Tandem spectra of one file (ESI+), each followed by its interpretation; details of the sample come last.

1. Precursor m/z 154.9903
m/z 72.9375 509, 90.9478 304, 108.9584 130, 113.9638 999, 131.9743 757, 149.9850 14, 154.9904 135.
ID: Likely inorganic or metal-containing ion. Observed at 0.1 min.

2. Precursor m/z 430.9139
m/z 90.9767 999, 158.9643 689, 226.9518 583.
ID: Likely salt cluster ion: C6H6O12Na7+. Observed at 0.3 min.

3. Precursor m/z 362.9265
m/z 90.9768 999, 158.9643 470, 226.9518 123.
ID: Likely salt cluster ion: C5H5O10Na6+. Observed at 0.3 min.

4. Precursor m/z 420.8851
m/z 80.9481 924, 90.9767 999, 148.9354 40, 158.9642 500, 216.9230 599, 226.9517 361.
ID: Likely inorganic or metal-containing ion. Observed at 0.3 min.

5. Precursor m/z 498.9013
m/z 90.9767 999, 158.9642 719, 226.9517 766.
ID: Likely salt cluster ion: C7H3O10F6Na6+. Observed at 0.3 min.

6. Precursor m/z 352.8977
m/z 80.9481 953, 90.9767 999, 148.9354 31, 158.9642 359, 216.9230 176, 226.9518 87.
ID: Likely inorganic or metal-containing ion. Observed at 0.3 min.

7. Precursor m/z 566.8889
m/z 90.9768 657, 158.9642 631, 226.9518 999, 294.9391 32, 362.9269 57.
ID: Likely inorganic or metal-containing ion. Observed at 0.3 min.

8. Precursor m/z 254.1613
m/z 70.0654 36 C4H8N+ (C7H12N4O2 lost), 97.0760 10, 98.0601 26, 110.0712 15, 125.0710 33, 166.1340 35 C9H16N3+ (C2H4N2O2 lost), 167.1180 104 C9H15N2O+ (C2H5N3O lost), 194.1290 330 C10H16N3O+ (CH4N2O lost), 195.1129 848 C10H15N2O2+ (CH5N3 lost), 212.1392 16, 220.1084 27, 237.1347 60 C11H17N4O2+ (NH3 lost), 254.1614 999 C11H20N5O2+ precursor.
ID: Tentatively Verpacamide A, NC(N)=NCCCC1NC(=O)C2CCCN2C1=O or a related isomer (C11H19N5O2, [M+H]+). Likely class: Carboxylic acids and derivatives. Observed at 0.3 min.
Candidates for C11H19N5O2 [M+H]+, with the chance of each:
Verpacamide A, NC(N)=NCCCC1NC(=O)C2CCCN2C1=O: 0.60
not listed: 0.40

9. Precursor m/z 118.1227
m/z 55.0548 19 C4H7+ (C2H9NO lost), 58.0656 26 C3H8N+ (C3H8O lost), 59.0496 5, 59.0734 24, 72.0811 340 C4H10N+ (C2H6O lost), 74.0967 57 C4H12N+ (C2H4O lost), 90.0914 7, 100.0245 6, 100.1121 423 C6H14N+ (H2O lost), 101.0597 11, 118.1227 999 C6H16NO+ precursor.
ID: Likely N,N-Diethylethanolamine, CCN(CC)CCO (C6H15NO, [M+H]+). Likely class: Organonitrogen compounds. Observed at 0.3 min.
Candidates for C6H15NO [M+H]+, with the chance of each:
N,N-Diethylethanolamine, CCN(CC)CCO: 0.89
not listed: 0.11

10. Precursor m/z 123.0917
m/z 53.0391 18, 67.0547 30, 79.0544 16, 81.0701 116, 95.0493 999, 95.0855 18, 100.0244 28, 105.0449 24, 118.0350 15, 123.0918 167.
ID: Ion formula C7H11N2+; adduct and structure open. A better scan would help confirm this. Much of the strong signal is not assigned to this ion. Observed at 0.4 min.

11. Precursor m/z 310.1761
m/z 70.0655 16, 84.0810 999 C5H10N+, 101.1075 58 C5H13N2+, 129.1024 247 C6H13N2O+ (C9H11NO3 lost), 130.0499 16, 130.0865 41 C6H12NO2+ (C9H12N2O2 lost), 136.0759 53 C8H10NO+ (C7H14N2O3 lost), 147.0766 13, 147.1129 88 C6H15N2O2+ (C9H9NO2 lost), 182.0811 11, 292.1658 15, 293.1499 77 C15H21N2O4+ (NH3 lost), 310.1764 137 C15H24N3O4+ precursor.
ID: Tentatively H-Lys-Tyr-OH, NCCCCC(N)C(=O)NC(Cc1ccc(O)cc1)C(=O)O or a related isomer (C15H23N3O4, [M+H]+). Likely class: Carboxylic acids and derivatives. Observed at 0.4 min.
Candidates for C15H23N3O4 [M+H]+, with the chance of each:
H-Lys-Tyr-OH, NCCCCC(N)C(=O)NC(Cc1ccc(O)cc1)C(=O)O: 0.58
tyrosyllysine, NCCCCC(NC(=O)C(N)Cc1ccc(O)cc1)C(=O)O: 0.07
not listed: 0.35

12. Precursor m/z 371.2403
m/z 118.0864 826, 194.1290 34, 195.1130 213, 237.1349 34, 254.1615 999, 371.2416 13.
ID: By mass alone: 118.0864 C5H12NO2+. Observed at 0.4 min.

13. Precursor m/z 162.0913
m/z 60.0812 30, 70.0655 20 C4H8N+ (C6H4O lost), 84.9598 25, 102.0917 12, 103.0390 50, 103.0638 12, 106.0648 18 C7H8N+ (C3H4O lost), 107.0493 23 C7H7O+ (C3H5N lost), 116.0708 12, 120.0807 21 C8H10N+ (C2H2O lost), 134.0965 335 C9H12N+ (CO lost), 135.0442 43, 145.0858 12, 162.0914 999 C10H12NO+ precursor.
ID: C10H12NO+; most likely C10H11NO as [M+H]+. No structure assigned. Observed at 0.4 min.
Candidates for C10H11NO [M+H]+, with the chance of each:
4-methyl-4,5-dihydro-1H-indole-2-carbaldehyde, CC1CC=Cc2[nH]c(C=O)cc21: 0.10
1,3,6,7-tetrahydro-3-benzazepin-2-one, O=C1CC2=C(C=CN1)CCC=C2: 0.10
1,4-bis(ethenyl)-3H-azepin-2-one, C=CC1=CC=CN(C=C)C(=O)C1: 0.03
not listed: 0.77

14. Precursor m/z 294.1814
m/z 84.0810 999 C5H10N+, 101.1074 59 C5H13N2+ (C10H11NO3 lost), 120.0808 30, 129.1023 261 C6H13N2O+ (C9H11NO2 lost), 130.0863 36, 147.1129 85 C6H15N2O2+ (C9H9NO lost), 166.0865 11, 276.1713 11, 277.1548 85 C15H21N2O3+ (NH3 lost), 294.1815 178 C15H24N3O3+ precursor.
ID: Tentatively Lysylphenylalanine, NCCCCC(N)C(=O)NC(Cc1ccccc1)C(=O)O or a related isomer (C15H23N3O3, [M+H]+). Likely class: Carboxylic acids and derivatives. Observed at 0.5 min.
Candidates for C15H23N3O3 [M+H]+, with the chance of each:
Lysylphenylalanine, NCCCCC(N)C(=O)NC(Cc1ccccc1)C(=O)O: 0.44
phenylalanyllysine, NCCCCC(NC(=O)C(N)Cc1ccccc1)C(=O)O: 0.06
not listed: 0.50

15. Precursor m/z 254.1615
m/z 70.0654 32, 98.0602 17, 125.0711 30, 166.1338 12, 167.1181 66 C9H15N2O+ (C2H5N3O lost), 171.1493 15, 194.1290 144 C10H16N3O+ (CH4N2O lost), 195.1130 961 C10H15N2O2+ (CH5N3 lost), 212.1393 12, 237.1348 56 C11H17N4O2+ (NH3 lost), 254.1615 999 C11H20N5O2+ precursor.
ID: Tentatively Verpacamide A, NC(N)=NCCCC1NC(=O)C2CCCN2C1=O or a related isomer (C11H19N5O2, [M+H]+). Likely class: Carboxylic acids and derivatives. Observed at 0.7 min.
Candidates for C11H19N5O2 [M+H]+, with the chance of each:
Verpacamide A, NC(N)=NCCCC1NC(=O)C2CCCN2C1=O: 0.60
not listed: 0.40

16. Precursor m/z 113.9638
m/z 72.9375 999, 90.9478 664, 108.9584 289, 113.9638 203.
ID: Likely iron adduct ion: FeC2H4NO+. Observed at 0.7 min.

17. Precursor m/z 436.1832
m/z 70.0655 231 C4H8N+, 112.0871 93 C5H10N3+, 175.1192 327 C6H15N4O2+, 190.0503 106 C10H8NO3+, 200.0710 160 C12H10NO2+, 218.0816 538 C12H12NO3+, 235.1082 146 C12H15N2O3+, 289.1551 156 C16H21N2O3+ (C3H5N3O4 lost), 314.1503 87 C17H20N3O3+ (C2H6N2O4 lost), 315.1351 117 C17H19N2O4+ (C2H7N3O3 lost), 332.1612 214 C17H22N3O4+ (C2H4N2O3 lost), 374.1827 214 C18H24N5O4+ (CH2O3 lost), 392.1933 999 C18H26N5O5+ (CO2 lost), 436.1837 87 C19H26N5O7+ precursor.
ID: C19H26N5O7+; most likely C19H25N5O7 as [M+H]+. No structure assigned. Observed at 0.8 min.

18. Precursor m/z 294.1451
m/z 83.0606 736 C4H7N2+, 84.0446 631 C4H6NO+, 84.0810 193 C5H10N+, 101.0712 139 C4H9N2O+ (C10H11NO3 lost), 120.0809 999 C8H10N+ (C6H10N2O4 lost), 129.1024 62 C6H13N2O+ (C8H7NO3 lost), 166.0865 837 C9H12NO2+ (C5H8N2O2 lost), 186.0915 92 C12H12NO+ (C2H8N2O3 lost), 230.1291 139 C13H16N3O+ (CH2O2 + H2O lost), 231.1132 521 C13H15N2O2+ (CH5NO2 lost), 232.0977 45 C13H14NO3+ (CH6N2O lost), 276.1347 969 C14H18N3O3+ (H2O lost), 277.1186 366 C14H17N2O4+ (NH3 lost), 294.1493 41.
ID: Tentatively Gln-Phe, NC(=O)CCC(N)C(=O)NC(Cc1ccccc1)C(=O)O or a related isomer (C14H19N3O4, [M+H]+). Likely class: Carboxylic acids and derivatives. Observed at 0.8 min.
Candidates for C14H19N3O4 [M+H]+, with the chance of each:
Gln-Phe, NC(=O)CCC(N)C(=O)NC(Cc1ccccc1)C(=O)O: 0.70
not listed: 0.30

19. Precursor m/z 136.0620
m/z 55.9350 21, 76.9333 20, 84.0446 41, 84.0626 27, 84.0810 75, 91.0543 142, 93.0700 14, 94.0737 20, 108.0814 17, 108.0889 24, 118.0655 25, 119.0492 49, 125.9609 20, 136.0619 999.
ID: Ion formula C5H6N5+; adduct and structure open. A better scan would help confirm this. Observed at 0.9 min.

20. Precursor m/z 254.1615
m/z 70.0655 55 C4H8N+ (C7H12N4O2 lost), 84.0808 11, 98.0601 19, 125.0711 30, 166.1340 13, 167.1180 93 C9H15N2O+ (C2H5N3O lost), 194.1291 135 C10H16N3O+ (CH4N2O lost), 195.1130 999 C10H15N2O2+ (CH5N3 lost), 212.1395 15, 237.1340 61 C11H17N4O2+ (NH3 lost), 254.1615 865 C11H20N5O2+ precursor.
ID: Tentatively Verpacamide A, NC(N)=NCCCC1NC(=O)C2CCCN2C1=O or a related isomer (C11H19N5O2, [M+H]+). Likely class: Carboxylic acids and derivatives. Observed at 1.0 min.
Candidates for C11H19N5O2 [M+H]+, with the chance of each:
Verpacamide A, NC(N)=NCCCC1NC(=O)C2CCCN2C1=O: 0.60
not listed: 0.40

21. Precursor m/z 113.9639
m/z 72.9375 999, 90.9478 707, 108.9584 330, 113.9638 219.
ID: Likely iron adduct ion: FeC2H4NO+. Observed at 1.1 min.

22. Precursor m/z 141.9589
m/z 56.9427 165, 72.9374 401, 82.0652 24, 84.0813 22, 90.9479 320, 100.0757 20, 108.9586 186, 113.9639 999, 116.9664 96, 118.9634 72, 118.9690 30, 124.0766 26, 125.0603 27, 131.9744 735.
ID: Likely inorganic or metal-containing ion. Observed at 1.1 min.

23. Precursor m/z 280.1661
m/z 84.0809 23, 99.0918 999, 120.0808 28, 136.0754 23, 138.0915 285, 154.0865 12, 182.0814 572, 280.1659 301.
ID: Ranked ion formulas (unconfirmed): C14H22N3O3+, score 0.90. If right, neutral C14H21N3O3, [M+H]+. Assuming C14H22N3O3+: fragment formulas: 182.0814 C9H12NO3+, 138.0915 C8H12NO+, 99.0918 C5H11N2+. Observed at 1.2 min.

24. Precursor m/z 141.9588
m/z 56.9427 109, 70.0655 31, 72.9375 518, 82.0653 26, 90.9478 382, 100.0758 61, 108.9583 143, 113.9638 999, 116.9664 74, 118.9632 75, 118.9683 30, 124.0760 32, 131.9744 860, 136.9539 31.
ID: Likely inorganic or metal-containing ion. Observed at 1.6 min.

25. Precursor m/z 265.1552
m/z 55.0548 56 C4H7+, 72.0812 999 C4H10N+ (C10H11NO3 lost), 120.0809 107 C8H10N+ (C6H11NO3 lost), 130.0500 32, 166.0865 129 C9H12NO2+ (C5H9NO lost), 265.1551 23 C14H21N2O3+ precursor.
ID: [M+H]+ of C14H20N2O3; probably Valylphenylalanine, CC(C)C(N)C(=O)NC(Cc1ccccc1)C(=O)O or a near isomer. Likely class: Carboxylic acids and derivatives. Observed at 1.8 min.
Candidates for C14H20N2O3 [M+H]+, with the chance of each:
Valylphenylalanine, CC(C)C(N)C(=O)NC(Cc1ccccc1)C(=O)O: 0.77
not listed: 0.23

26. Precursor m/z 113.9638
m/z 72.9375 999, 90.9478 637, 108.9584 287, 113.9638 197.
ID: Likely iron adduct ion: FeC2H4NO+. Observed at 1.9 min.

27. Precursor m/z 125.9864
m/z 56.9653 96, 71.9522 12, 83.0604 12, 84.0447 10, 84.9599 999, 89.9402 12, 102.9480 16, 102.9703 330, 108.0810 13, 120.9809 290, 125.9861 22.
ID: Likely calcium adduct ion: CaC3H4NO2+. Observed at 1.9 min.

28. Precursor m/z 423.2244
m/z 70.0654 28, 84.0445 33, 84.0810 232 C5H10N+, 120.0809 40 C8H10N+, 129.1023 999 C6H13N2O+, 139.0868 26, 195.1130 23, 213.1234 48 C10H17N2O3+, 222.1240 90 C11H16N3O2+, 240.1346 319 C11H18N3O3+ (C9H13NO3 lost), 258.1444 39, 294.1819 31, 405.2140 71 C20H29N4O5+ (H2O lost), 423.2235 48 C20H31N4O6+ precursor.
ID: [M+H]+ of C20H30N4O6; probably Glu-Lys-Phe, NCCCCC(NC(=O)C(N)CCC(=O)O)C(=O)NC(Cc1ccccc1)C(=O)O or a near isomer. Likely class: Polypeptides. Observed at 2.0 min.
Candidates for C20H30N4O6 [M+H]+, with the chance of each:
Glu-Lys-Phe, NCCCCC(NC(=O)C(N)CCC(=O)O)C(=O)NC(Cc1ccccc1)C(=O)O: 0.75
not listed: 0.25

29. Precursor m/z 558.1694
m/z 74.0603 137 C3H8NO+, 120.0809 999 C8H10N+, 122.0273 338 C3H8NO2S+, 146.0966 159 C10H12N+, 195.0267 186, 221.1286 362 C12H17N2O2+, 222.0879 105 C10H12N3O3+, 240.0975 208 C10H14N3O4+, 249.1239 91 C13H17N2O3+, 258.1087 196, 269.0963 240, 290.0811 148, 393.0914 97, 411.1026 115 C21H19N2O5S+ (CH13N3O3S lost).
ID: C22H32N5O8S2+; most likely C22H31N5O8S2 as [M+H]+. No structure assigned. Observed at 2.1 min.
Candidates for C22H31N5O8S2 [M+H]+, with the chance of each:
CC(O)C1NC(=O)C(CO)NC(=O)C(N)CSSCC(C(=O)O)NC(=O)C(Cc2ccccc2)NC1=O (in silico): 0.10
not listed: 0.90

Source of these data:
Study organism: Bacteria
Acquired on: Q Exactive
Run details: strain: JB182
Project: Cheese culture extracts 20190516
